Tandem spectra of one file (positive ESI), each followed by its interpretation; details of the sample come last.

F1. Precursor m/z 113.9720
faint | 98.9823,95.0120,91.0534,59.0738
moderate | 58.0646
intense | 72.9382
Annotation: Likely inorganic or metal-containing ion. Observed at 108 s.

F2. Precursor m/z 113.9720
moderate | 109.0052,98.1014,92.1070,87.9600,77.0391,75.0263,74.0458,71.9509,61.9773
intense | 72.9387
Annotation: Likely inorganic or metal-containing ion. A better scan would help confirm this. Observed at 110 s.

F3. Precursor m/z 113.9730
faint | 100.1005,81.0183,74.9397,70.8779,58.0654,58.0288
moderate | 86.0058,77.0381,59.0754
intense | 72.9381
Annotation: Likely inorganic or metal-containing ion. A better scan would help confirm this. Observed at 112 s.

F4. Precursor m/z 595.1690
moderate | 443.0966 [C22H19O10+],428.1057,427.1036 [C22H19O9+],425.0876,409.0929,307.0829 [C15H15O7+],301.0714 [C16H13O6+],290.0737,287.0558 [C15H11O6+],275.0560 [C14H11O6+],271.0616 [C15H11O5+],259.0604 [C14H11O5+],163.0403 [C9H7O3+],151.0399 [C8H7O3+]
intense | 289.0709 [C15H13O6+],247.0605 [C13H11O5+],139.0399 [C7H7O3+],127.0399 [C6H7O3+]
Annotation: Tentative composition C27H31O15+. A better scan would help confirm this. Observed at 112 s.
Structure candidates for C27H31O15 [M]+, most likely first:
Cyanidin-3-O-rutinoside, CC1OC(OCC2OC(Oc3cc4c(O)cc(O)cc4[o+]c3-c3ccc(O)c(O)c3)C(O)C(O)C2O)C(O)C(O)C1O 15%
something else 85%

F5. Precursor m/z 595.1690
moderate | 443.0986 [C22H19O10+],428.1050,425.0876,409.0913,290.0748,287.0552 [C15H11O6+],275.0558 [C14H11O6+],271.0605 [C15H11O5+],259.0592 [C14H11O5+],163.0394 [C9H7O3+],151.0399 [C8H7O3+]
intense | 427.1023 [C22H19O9+],307.0822 [C15H15O7+],301.0701 [C16H13O6+],289.0713 [C15H13O6+],247.0612 [C13H11O5+],139.0403 [C7H7O3+],127.0399 [C6H7O3+]
Annotation: Tentative composition C27H31O15+. A better scan would help confirm this. Observed at 113 s.

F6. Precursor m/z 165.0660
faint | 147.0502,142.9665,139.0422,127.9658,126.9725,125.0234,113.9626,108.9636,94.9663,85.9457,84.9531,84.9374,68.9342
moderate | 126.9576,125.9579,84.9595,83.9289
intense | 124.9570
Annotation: Likely inorganic or metal-containing ion. A better scan would help confirm this. Observed at 177 s.

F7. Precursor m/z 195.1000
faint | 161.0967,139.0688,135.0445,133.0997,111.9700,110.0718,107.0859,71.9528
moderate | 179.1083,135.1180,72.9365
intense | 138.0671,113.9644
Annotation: Tentative composition C11H15O3+. A better scan would help confirm this. Observed at 200 s.

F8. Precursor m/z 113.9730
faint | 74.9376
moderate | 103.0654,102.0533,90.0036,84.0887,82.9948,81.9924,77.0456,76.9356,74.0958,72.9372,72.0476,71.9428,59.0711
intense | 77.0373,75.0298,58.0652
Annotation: Likely inorganic or metal-containing ion. A better scan would help confirm this. Observed at 251 s.

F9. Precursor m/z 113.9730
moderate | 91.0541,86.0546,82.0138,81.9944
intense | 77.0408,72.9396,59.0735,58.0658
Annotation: Likely inorganic or metal-containing ion. A better scan would help confirm this. Observed at 254 s.

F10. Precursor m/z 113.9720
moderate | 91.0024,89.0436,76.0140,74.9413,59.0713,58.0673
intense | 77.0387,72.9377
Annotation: Likely inorganic or metal-containing ion. A better scan would help confirm this. Observed at 255 s.

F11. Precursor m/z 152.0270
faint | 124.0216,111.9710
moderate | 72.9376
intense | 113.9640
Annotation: Likely inorganic or metal-containing ion. Observed at 257 s.

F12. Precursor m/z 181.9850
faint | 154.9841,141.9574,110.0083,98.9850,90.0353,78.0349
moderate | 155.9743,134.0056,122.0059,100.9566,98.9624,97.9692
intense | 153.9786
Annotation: Likely inorganic or metal-containing ion. Observed at 299 s.

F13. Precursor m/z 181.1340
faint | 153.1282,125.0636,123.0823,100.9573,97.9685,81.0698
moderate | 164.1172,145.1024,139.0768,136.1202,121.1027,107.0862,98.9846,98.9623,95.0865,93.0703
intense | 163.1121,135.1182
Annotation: Tentative composition C10H17N2O+. This ion alone may not settle the call. Observed at 313 s.

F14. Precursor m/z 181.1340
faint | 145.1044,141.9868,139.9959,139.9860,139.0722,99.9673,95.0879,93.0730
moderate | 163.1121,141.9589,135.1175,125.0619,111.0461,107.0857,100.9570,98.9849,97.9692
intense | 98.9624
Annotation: Tentative composition C10H17N2O+. This ion alone may not settle the call. Much of the strong signal is not assigned to this ion. Observed at 317 s.

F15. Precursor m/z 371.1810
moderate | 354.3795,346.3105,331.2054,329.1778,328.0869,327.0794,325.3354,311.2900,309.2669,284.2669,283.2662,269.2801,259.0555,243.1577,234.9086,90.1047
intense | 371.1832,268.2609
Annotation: Likely siloxane background ion. A better scan would help confirm this. Observed at 514 s.

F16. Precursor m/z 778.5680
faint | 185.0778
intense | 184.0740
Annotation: Ion C41H81NO10P+, likely [M+H]+ of C41H80NO10P; structure open. Observed at 535 s.

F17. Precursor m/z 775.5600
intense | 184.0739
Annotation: Tentative composition C41H80N2O9P+. Observed at 545 s.

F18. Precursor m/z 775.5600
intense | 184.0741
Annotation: Tentative composition C41H80N2O9P+. Observed at 547 s.

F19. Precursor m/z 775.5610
intense | 184.0736 [C5H15NO4P+]
Annotation: Tentative composition C41H80N2O9P+. A better scan would help confirm this. Observed at 549 s.

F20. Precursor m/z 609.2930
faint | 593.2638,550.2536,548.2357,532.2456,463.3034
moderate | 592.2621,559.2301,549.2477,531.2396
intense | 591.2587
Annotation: Likely siloxane background ion. A better scan would help confirm this. Observed at 581 s.

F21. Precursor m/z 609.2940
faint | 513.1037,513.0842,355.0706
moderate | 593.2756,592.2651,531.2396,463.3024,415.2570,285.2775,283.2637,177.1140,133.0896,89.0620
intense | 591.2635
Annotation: Likely siloxane background ion. A better scan would help confirm this. Observed at 582 s.

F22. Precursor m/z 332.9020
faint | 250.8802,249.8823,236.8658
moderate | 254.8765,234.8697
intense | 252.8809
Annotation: Likely inorganic or metal-containing ion. Observed at 695 s.

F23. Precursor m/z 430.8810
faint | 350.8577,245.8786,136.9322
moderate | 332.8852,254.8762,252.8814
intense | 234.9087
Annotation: Likely inorganic or metal-containing ion. Observed at 696 s.

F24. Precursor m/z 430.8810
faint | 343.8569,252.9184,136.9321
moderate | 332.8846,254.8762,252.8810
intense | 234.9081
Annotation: Likely inorganic or metal-containing ion. Observed at 697 s.

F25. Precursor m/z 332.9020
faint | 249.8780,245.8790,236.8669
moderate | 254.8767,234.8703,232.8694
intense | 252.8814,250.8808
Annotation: Likely inorganic or metal-containing ion. Observed at 698 s.

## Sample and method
Organism: Camellia sinensis
Material: green tea
Dataset: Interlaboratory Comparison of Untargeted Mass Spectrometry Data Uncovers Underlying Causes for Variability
